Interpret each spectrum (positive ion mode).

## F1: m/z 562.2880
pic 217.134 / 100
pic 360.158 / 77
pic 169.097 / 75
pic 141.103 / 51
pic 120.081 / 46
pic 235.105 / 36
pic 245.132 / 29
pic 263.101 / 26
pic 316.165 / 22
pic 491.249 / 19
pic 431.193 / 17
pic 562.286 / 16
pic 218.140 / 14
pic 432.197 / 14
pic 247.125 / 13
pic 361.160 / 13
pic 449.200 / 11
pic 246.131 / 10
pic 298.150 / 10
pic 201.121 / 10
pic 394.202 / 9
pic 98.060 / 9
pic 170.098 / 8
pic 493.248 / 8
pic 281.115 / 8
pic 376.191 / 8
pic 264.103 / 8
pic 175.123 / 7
Small ions: 141.103 C7H13N2O+, 120.081 C8H10N+, 98.060 C5H8NO+. Retention time: 3.4 min.

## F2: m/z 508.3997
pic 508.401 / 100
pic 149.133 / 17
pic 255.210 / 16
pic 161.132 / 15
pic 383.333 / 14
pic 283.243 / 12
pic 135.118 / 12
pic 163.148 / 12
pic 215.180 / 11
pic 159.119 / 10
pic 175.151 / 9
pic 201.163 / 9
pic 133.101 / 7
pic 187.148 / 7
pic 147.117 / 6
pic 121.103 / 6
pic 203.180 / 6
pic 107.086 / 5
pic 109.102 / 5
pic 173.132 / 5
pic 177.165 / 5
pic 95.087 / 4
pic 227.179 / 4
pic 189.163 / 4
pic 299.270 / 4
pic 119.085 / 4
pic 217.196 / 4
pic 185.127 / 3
Tentative composition C30H54NO5+. Retention time: 4.0 min.

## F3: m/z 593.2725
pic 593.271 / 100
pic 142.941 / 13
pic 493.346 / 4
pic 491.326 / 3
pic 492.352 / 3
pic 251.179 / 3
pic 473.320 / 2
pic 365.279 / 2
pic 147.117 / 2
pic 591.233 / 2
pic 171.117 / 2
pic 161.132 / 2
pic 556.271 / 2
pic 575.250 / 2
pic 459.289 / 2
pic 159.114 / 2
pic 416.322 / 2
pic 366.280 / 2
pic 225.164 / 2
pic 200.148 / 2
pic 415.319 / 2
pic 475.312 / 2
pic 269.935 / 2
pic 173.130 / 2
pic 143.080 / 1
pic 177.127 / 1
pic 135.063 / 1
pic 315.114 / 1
Small ions: 171.117 C13H15+, 161.132 C12H17+, 147.117 C11H15+. Retention time: 4.2 min.

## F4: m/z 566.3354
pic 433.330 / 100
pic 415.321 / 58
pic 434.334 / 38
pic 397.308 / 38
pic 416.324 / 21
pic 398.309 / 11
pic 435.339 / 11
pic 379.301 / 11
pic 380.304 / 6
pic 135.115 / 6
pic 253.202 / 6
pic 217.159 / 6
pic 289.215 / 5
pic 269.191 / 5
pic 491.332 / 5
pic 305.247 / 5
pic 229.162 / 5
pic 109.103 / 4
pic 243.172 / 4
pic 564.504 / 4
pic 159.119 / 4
Tentative composition C27H52NO9S+. Another ion of the same compound would help confirm this. Retention time: 4.2 min.

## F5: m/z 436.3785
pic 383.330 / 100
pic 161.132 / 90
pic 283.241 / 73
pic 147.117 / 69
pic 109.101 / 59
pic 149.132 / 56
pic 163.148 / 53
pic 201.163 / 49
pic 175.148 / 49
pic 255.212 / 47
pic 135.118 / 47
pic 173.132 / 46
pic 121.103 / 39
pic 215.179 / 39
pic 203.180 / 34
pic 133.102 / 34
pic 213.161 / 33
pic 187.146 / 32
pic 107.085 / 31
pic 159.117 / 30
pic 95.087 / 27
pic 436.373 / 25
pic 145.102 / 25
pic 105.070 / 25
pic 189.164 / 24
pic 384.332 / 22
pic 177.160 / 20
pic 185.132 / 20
Tentative formulas, best first: C27H50NO3+, score 0.77. If right, neutral C27H49NO3, [M+H]+. If C27H50NO3+: fragments: 383.330 C27H43O+, 215.179 C16H23+, 203.180 C15H23+, 201.163 C15H21+, 189.164 C14H21+, 185.132 C14H17+, 175.148 C13H19+, 173.132 C13H17+, 163.148 C12H19+, 161.132 C12H17+, 159.117 C12H15+, 149.132 C11H17+, 147.117 C11H15+, 145.102 C11H13+, 135.118 C10H15+, 133.102 C10H13+, 109.101 C8H13+, 107.085 C8H11+, 105.070 C8H9+. Retention time: 4.2 min.

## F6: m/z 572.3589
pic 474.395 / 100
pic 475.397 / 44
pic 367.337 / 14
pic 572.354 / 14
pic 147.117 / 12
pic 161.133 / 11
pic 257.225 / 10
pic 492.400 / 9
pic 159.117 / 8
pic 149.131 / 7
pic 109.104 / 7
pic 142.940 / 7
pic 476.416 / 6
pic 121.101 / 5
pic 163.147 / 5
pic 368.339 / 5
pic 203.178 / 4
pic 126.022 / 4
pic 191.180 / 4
Small ions: 159.117 C12H15+, 147.117 C11H15+, 121.101 C9H13+. Retention time: 4.5 min.

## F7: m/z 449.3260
pic 395.295 / 100 C27H39O2+ (3 H2O lost)
pic 229.157 / 49
pic 145.101 / 34 C11H13+
pic 413.304 / 33 C27H41O3+ (2 H2O lost)
pic 159.117 / 33 C12H15+
pic 211.147 / 31
pic 414.299 / 29
pic 396.299 / 27
pic 197.130 / 27
pic 173.132 / 22 C13H17+
pic 269.186 / 21
pic 121.101 / 21 C9H13+
pic 213.163 / 19 C16H21+
pic 191.142 / 19 C13H19O+
pic 149.130 / 18
pic 133.102 / 18 C10H13+
pic 161.131 / 18
pic 225.162 / 18
pic 171.118 / 17
pic 215.180 / 16 C16H23+
pic 119.085 / 15 C9H11+
pic 377.284 / 15 C27H37O+ (H8O4 lost)
pic 147.120 / 15
pic 289.220 / 15
pic 157.101 / 14 C12H13+
pic 247.168 / 14
pic 243.173 / 13
pic 163.111 / 13
Likely formula C27H44O5 ([M+H]+, ion C27H45O5+). Likely class: Steroids and steroid derivatives. Confidence 0.72. Retention time: 5.0 min.
Ranked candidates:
  CC(CCCC(C)C1CCC2C3C(O)CC4CC(O)C(O)CC4(C)C3CC(O)C12C)C(=O)O as [M+H-H2O]+ (0.09)
  7beta,12alpha-Dihydroxy-3-oxo-5beta-cholestan-26-oic acid, CC(CCCC(C)C1CCC2C3C(O)CC4CC(=O)CCC4(C)C3CC(O)C12C)C(=O)O as [M+H]+ (0.05)
  something else (0.86)

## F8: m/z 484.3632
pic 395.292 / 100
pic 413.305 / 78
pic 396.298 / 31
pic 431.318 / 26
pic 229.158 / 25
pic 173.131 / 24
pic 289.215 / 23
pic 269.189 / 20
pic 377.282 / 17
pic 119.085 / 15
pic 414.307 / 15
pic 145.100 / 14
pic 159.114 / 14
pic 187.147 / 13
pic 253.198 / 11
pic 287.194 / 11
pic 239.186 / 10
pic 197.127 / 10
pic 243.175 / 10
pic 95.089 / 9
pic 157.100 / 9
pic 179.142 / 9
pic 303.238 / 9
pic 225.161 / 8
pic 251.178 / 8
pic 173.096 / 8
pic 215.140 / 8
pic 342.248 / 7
Likely formula C27H46O6 ([M+NH4]+, ion C27H50NO6+). Retention time: 5.0 min.

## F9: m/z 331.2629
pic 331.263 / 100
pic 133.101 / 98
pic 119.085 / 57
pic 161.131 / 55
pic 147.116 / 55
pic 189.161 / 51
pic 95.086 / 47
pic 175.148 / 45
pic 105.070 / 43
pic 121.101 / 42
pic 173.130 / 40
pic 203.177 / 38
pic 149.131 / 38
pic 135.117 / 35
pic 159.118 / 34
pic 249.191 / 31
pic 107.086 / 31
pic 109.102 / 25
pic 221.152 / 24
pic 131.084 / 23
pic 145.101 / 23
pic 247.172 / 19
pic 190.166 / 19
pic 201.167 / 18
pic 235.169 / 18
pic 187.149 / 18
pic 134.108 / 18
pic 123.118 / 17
Ion formula C22H35O2+; adduct and structure open. Retention time: 7.3 min.

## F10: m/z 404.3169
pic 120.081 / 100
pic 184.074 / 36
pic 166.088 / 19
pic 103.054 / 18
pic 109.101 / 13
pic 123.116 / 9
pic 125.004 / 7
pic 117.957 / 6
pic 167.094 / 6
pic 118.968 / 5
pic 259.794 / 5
Small ions: 120.081 C8H10N+, 109.101 C8H13+, 103.054 C8H7+. Retention time: 7.4 min.

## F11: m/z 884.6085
pic 884.606 / 100 C46H87NNaO13+ precursor
pic 495.318 / 14 C24H47O10+
pic 309.146 / 6
pic 604.761 / 5
Tentatively the lipid Hex2Cer 34:1;O2 (C46H87NO13, [M+Na]+). Another ion of the same compound would help confirm this. Confidence 0.66. Retention time: 8.2 min.

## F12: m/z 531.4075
pic 105.001 / 100 C3H5O2S+
pic 345.207 / 16
pic 106.995 / 7
pic 101.008 / 6
pic 529.381 / 6
[M+H]+ of C30H58O5S; probably CCCCCCCCCCCCOC(=O)CCSCCC(=O)OCCCCCCC(O)CCCCC or a near isomer. Confidence 0.82. Retention time: 8.8 min.
Ranked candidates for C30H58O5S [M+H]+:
  Didodecyl 3,3'-sulphinylbispropionate, CCCCCCCCCCCCOC(=O)CC[S+]([O-])CCC(=O)OCCCCCCCCCCCC (0.30)
  CCCCCCCCCCCCOC(=O)CCSCCC(=O)OCCCCCCC(O)CCCCC (0.07)
  CCCCCCCCCCCCOC(=O)CCSCC(O)C(=O)OCCCCCCCCCCCC (0.04)
  something else (0.59)

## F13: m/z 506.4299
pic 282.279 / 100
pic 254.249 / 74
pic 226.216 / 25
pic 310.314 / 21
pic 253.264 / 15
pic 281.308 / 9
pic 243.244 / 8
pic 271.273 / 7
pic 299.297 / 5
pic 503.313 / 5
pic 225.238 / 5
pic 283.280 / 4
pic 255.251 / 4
Tentative formulas, best first: C30H56N3O3+, score 0.11. Retention time: 9.2 min.

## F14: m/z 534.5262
pic 282.278 / 100 C18H36NO+
pic 280.263 / 24 C18H34NO+
pic 299.302 / 17
pic 279.280 / 10
pic 281.269 / 9
pic 264.272 / 8
pic 531.385 / 6
pic 254.241 / 5
pic 251.046 / 5
pic 252.260 / 5
pic 149.025 / 5
pic 308.117 / 5
pic 283.279 / 5
pic 448.367 / 4
pic 137.135 / 4
pic 532.398 / 4
Tentatively the lipid Cer 35:1;O2 (C35H69NO3, [M+H-H2O]+). A better scan would help confirm this. Confidence 0.57. Retention time: 9.6 min.

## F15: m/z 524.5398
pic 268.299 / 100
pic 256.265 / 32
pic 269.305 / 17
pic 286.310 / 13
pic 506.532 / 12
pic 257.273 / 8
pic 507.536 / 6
Likely formula C34H69NO2 ([M+H]+, ion C34H70NO2+). Retention time: 10.0 min.

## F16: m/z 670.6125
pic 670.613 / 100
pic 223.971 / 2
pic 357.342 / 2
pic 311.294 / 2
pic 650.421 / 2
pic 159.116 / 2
Ion formula C42H81NNaO3+; adduct and structure open. Another ion of the same compound would help confirm this. Retention time: 11.4 min.

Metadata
Source given for the study: Chordata
Mass spectrometer: maXis
Health: no disease reported
Method: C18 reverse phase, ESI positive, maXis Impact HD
Extract: methanol (100%)
Animal group: birds
Material: feces (bile acid extract)
Data set: TEST Bile Acids
MassIVE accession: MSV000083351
